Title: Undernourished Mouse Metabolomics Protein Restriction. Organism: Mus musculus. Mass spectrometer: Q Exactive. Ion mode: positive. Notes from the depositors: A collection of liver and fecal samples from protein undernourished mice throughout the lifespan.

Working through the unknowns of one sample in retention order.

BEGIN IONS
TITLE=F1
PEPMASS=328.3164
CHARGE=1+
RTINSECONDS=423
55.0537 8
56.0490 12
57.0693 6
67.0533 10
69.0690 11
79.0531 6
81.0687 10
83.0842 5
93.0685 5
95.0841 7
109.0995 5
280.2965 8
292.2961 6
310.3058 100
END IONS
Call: Losses from the precursor: H2O to 310.3058. By mass alone: 57.0693 C4H9+, 56.0490 C3H6N+, 55.0537 C4H7+.

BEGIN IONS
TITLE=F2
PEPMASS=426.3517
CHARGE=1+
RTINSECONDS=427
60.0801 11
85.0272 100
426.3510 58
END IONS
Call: By mass alone: 60.0801 C3H10N+. Tentative formulas, best first: C24H48N3OS+ (70% of fragment height).

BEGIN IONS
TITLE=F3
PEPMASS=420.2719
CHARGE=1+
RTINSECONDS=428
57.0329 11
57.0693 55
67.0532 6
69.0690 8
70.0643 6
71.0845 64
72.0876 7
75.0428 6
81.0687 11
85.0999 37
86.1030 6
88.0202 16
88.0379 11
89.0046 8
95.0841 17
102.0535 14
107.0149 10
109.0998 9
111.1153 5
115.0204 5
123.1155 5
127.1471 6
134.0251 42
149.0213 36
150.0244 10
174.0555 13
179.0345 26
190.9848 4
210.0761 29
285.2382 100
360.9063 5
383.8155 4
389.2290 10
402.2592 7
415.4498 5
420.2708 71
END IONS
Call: By mass alone: 57.0693 C4H9+, 57.0329 C3H5O+.

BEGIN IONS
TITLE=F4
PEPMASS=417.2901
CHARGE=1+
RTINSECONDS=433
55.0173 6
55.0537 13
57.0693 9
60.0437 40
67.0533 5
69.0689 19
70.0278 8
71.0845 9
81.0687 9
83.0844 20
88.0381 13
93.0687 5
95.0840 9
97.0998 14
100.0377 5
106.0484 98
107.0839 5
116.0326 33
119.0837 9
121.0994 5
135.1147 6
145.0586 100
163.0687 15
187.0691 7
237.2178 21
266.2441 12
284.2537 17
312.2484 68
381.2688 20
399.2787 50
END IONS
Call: Losses from the precursor: H2O to 399.2787, 2 H2O to 381.2688. By mass alone: 60.0437 C2H6NO+, 57.0693 C4H9+, 55.0537 C4H7+, 55.0173 C3H3O+.

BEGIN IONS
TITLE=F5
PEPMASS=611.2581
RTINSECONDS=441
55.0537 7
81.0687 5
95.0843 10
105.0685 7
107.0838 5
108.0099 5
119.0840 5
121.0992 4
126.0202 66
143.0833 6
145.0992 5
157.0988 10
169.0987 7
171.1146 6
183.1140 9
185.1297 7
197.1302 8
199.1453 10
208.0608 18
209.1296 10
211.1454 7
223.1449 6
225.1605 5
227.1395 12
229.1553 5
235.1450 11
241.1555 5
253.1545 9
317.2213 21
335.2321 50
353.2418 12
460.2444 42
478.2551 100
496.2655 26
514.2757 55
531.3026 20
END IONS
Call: Losses from the precursor: SO3 to 531.3026. By mass alone: 55.0537 C4H7+.

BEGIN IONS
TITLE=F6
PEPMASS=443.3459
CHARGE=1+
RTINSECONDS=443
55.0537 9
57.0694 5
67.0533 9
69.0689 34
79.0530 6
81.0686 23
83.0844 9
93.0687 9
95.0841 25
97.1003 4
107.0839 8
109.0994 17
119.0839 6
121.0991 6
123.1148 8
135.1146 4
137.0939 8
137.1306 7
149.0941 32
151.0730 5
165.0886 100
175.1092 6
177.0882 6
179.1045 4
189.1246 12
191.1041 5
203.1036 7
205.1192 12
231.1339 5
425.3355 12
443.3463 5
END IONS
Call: Losses from the precursor: H2O to 425.3355. By mass alone: 55.0537 C4H7+.

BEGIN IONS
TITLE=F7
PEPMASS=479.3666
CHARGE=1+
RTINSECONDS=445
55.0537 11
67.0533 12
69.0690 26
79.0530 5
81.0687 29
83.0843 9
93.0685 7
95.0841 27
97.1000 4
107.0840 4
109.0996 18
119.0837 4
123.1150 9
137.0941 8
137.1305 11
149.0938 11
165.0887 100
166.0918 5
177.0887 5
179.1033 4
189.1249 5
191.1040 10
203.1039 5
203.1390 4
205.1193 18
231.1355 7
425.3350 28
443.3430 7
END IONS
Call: Losses from the precursor: 3 H2O to 425.3350. By mass alone: 55.0537 C4H7+.

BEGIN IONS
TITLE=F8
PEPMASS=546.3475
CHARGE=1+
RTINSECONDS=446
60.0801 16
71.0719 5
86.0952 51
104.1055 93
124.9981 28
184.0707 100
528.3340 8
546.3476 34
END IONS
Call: Ion formula probably C28H51NO7P+. What was isolated is the M+2 isotope of that ion.

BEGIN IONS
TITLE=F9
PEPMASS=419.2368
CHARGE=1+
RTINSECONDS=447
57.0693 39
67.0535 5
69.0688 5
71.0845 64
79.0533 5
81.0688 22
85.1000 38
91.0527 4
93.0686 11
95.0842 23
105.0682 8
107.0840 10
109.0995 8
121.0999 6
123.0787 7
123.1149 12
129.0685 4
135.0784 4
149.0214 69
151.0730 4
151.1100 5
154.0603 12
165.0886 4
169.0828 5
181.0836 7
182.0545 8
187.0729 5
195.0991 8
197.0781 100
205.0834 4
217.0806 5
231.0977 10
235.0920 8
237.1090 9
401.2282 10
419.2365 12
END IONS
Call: By mass alone: 154.0603 C6H8N3O2+, 57.0693 C4H9+.

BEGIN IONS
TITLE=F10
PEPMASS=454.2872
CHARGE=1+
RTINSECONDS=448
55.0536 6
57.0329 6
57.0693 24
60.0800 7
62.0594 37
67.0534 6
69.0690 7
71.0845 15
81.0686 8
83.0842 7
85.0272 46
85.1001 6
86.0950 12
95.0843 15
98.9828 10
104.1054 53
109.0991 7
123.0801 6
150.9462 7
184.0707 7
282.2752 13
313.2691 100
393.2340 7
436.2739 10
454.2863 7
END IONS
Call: Losses from the precursor: C2H8NO4P to 313.2691. By mass alone: 123.0801 C8H11O+, 62.0594 C2H8NO+, 57.0693 C4H9+, 57.0329 C3H5O+, 55.0536 C4H7+.

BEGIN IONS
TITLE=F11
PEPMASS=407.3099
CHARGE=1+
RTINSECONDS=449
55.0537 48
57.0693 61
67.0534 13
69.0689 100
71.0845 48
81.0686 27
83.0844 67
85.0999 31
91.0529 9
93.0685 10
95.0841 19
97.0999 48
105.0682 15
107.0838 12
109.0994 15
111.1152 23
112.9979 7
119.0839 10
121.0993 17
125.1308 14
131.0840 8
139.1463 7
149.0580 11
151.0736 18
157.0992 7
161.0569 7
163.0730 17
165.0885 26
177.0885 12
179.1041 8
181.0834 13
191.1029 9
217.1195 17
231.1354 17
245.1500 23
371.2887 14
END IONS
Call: Losses from the precursor: 2 H2O to 371.2887. By mass alone: 57.0693 C4H9+, 55.0537 C4H7+.

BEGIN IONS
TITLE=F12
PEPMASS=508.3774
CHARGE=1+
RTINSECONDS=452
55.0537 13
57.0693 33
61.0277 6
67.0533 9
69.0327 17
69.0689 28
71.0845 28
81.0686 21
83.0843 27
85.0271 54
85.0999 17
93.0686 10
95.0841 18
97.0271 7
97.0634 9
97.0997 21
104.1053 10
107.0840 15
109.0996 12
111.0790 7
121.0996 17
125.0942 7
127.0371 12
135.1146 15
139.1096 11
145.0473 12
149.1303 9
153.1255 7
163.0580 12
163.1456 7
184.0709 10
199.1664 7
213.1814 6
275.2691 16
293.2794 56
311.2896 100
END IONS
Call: By mass alone: 61.0277 C2H5O2+, 57.0693 C4H9+, 55.0537 C4H7+.

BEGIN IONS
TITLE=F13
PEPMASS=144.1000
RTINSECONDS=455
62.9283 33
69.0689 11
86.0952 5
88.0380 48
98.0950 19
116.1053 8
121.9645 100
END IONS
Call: Losses from the precursor: CH2O2 to 98.0950, C4H8 to 88.0380, C2H5NO2 to 69.0689.

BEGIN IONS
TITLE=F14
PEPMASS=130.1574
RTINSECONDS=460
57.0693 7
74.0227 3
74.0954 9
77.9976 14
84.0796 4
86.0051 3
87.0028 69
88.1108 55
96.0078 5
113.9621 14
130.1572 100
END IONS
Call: Losses from the precursor: C3H6 to 88.1108, C4H8 to 74.0954. By mass alone: 57.0693 C4H9+.

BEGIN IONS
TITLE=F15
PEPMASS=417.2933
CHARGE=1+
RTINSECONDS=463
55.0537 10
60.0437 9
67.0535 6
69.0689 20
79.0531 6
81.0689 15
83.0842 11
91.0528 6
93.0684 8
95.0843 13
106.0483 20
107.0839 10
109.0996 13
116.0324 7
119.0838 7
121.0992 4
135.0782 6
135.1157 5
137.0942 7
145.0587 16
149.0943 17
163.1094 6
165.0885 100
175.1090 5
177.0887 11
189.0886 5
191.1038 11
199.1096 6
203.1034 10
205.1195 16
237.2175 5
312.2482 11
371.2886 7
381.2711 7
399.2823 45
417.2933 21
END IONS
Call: Losses from the precursor: H2O to 399.2823. By mass alone: 67.0535 C5H7+, 60.0437 C2H6NO+, 55.0537 C4H7+.

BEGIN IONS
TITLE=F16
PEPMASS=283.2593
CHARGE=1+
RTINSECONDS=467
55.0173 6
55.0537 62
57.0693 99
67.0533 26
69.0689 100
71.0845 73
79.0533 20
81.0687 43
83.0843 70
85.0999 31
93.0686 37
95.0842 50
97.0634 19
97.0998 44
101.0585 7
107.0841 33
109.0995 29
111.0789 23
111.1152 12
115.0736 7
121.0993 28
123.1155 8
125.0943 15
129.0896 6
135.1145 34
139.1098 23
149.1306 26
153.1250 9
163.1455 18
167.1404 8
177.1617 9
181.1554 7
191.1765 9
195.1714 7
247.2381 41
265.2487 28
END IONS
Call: Losses from the precursor: H2O to 265.2487, 2 H2O to 247.2381. By mass alone: 57.0693 C4H9+, 55.0537 C4H7+, 55.0173 C3H3O+.
